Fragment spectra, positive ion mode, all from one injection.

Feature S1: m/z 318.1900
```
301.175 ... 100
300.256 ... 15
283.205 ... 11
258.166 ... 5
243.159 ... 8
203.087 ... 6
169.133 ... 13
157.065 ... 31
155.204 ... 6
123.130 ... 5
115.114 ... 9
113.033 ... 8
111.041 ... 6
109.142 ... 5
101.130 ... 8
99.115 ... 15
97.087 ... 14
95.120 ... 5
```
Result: The ion is C15H28NO6+. This scan alone may not settle the call. Much of the strong signal is not assigned to this ion. Eluted at 5.0 min.

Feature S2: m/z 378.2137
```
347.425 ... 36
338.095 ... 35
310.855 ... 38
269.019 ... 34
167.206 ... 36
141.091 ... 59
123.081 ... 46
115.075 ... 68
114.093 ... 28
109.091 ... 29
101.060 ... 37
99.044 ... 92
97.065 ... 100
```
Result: Ion formula probably C17H32NO8+. The call may need more than this one scan. Eluted at 5.0 min.

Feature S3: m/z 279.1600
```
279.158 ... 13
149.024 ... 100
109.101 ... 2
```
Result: [M+H]+ of C16H22O4; a weak lead is Dibutyl phthalate, CCCCOC(=O)c1ccccc1C(=O)OCCCC or something close to it. Eluted at 5.1 min.
Chance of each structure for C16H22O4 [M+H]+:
- Dibutyl phthalate, CCCCOC(=O)c1ccccc1C(=O)OCCCC (0.52)
- Diisobutyl phthalate, CC(C)COC(=O)c1ccccc1C(=O)OCC(C)C (0.07)
- MEHP, CCCCC(CC)COC(=O)c1ccccc1C(=O)O (0.05)
- other (0.36)

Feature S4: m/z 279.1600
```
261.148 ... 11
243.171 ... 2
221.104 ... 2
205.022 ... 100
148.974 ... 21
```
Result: The ion is C16H23O4+. This scan alone may not settle the call. Much of the strong signal is not assigned to this ion. Eluted at 5.2 min.

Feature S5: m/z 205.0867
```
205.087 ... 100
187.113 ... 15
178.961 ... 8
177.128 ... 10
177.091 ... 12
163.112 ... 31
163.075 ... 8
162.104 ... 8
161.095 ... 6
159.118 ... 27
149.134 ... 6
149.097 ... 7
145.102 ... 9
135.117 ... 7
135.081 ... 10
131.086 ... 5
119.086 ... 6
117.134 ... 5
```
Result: Ion formula probably C12H13O3+. This scan alone may not settle the call. Eluted at 5.2 min.

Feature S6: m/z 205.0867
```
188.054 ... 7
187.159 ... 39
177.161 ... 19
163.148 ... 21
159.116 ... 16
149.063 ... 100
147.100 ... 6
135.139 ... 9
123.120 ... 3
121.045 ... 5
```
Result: Ion formula probably C12H13O3+. This scan alone may not settle the call. Much of the strong signal is not assigned to this ion. Eluted at 5.2 min.

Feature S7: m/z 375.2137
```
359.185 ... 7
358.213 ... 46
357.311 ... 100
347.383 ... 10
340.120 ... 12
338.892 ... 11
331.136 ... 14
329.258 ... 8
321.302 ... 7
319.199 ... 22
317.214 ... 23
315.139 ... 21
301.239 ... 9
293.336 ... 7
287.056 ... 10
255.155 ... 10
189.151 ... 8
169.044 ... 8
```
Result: Ion formula probably C20H32NaO5+. Eluted at 5.3 min.

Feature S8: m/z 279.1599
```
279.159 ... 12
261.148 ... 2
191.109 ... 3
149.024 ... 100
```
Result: [M+H]+ of C16H22O4; a weak lead is Dibutyl phthalate, CCCCOC(=O)c1ccccc1C(=O)OCCCC or something close to it. Eluted at 5.3 min.
Chance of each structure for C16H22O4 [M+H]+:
- Dibutyl phthalate, CCCCOC(=O)c1ccccc1C(=O)OCCCC (0.51)
- Diisobutyl phthalate, CC(C)COC(=O)c1ccccc1C(=O)OCC(C)C (0.07)
- MEHP, CCCCC(CC)COC(=O)c1ccccc1C(=O)O (0.05)
- other (0.37)

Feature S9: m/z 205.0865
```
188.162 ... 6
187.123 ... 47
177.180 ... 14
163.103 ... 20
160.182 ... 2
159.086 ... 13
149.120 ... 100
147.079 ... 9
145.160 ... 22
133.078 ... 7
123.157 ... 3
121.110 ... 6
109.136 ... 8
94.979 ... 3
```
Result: Ion formula probably C12H13O3+. This scan alone may not settle the call. Much of the strong signal is not assigned to this ion. Eluted at 5.4 min.

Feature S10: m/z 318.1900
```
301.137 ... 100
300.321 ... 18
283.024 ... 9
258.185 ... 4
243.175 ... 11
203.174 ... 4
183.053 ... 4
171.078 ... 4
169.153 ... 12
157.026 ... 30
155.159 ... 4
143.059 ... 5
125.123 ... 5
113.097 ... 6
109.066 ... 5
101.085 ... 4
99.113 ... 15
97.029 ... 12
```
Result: The ion is C15H28NO6+. This scan alone may not settle the call. Much of the strong signal is not assigned to this ion. Eluted at 5.4 min.

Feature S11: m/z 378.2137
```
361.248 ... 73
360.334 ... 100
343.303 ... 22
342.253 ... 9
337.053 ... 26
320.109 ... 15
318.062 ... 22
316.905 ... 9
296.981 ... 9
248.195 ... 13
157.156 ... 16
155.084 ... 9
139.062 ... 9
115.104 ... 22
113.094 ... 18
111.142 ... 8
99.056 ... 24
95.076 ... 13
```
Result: Low-mass fragments fit 99.056 C4H7N2O+. Eluted at 5.4 min.

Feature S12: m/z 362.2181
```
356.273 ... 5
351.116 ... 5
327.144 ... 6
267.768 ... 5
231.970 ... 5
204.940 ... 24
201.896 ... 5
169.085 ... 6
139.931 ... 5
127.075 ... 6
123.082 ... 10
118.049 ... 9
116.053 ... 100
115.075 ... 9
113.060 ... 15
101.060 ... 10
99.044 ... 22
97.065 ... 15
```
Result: Ion formula probably C17H32NO7+. The call may need more than this one scan. Eluted at 5.5 min.

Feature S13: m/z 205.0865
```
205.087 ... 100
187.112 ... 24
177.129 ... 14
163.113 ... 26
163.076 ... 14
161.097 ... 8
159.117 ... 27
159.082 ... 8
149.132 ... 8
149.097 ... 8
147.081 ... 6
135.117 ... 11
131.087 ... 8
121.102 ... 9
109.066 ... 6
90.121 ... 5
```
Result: Ion formula probably C12H13O3+. This scan alone may not settle the call. Eluted at 5.5 min.

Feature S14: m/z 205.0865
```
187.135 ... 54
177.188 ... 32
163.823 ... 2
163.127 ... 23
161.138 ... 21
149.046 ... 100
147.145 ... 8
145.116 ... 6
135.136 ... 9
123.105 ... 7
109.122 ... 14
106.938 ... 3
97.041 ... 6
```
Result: Ion formula probably C12H13O3+. This scan alone may not settle the call. Much of the strong signal is not assigned to this ion. Eluted at 5.6 min.

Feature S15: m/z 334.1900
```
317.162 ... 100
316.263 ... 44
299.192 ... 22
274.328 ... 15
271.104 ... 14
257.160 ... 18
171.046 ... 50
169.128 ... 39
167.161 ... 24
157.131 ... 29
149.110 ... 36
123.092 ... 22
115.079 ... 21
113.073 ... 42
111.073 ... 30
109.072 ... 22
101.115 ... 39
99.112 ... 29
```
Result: Losses from the precursor: NH3 to 317.162. Low-mass fragments fit 123.092 C7H11N2+. Eluted at 5.6 min.

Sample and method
Instrument: LTQ Velos ETD
Method: LC-MS/MS lipidomics, positive mode
Run type: blank
Dataset: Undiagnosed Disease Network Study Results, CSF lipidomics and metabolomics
